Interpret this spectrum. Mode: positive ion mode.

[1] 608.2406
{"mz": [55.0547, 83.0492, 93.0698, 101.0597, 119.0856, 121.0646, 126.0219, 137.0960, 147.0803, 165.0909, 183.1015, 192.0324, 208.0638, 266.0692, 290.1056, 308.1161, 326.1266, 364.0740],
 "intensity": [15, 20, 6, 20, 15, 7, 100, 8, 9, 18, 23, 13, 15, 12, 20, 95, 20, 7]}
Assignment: By mass alone: 137.0960 C9H13O+, 121.0646 C8H9O+, 119.0856 C9H11+, 101.0597 C5H9O2+, 93.0698 C7H9+, 83.0492 C5H7O+, 55.0547 C4H7+. Observed at 4.3 min.

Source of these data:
Source given for the study: environmental samples
Instrument: Q Exactive
Run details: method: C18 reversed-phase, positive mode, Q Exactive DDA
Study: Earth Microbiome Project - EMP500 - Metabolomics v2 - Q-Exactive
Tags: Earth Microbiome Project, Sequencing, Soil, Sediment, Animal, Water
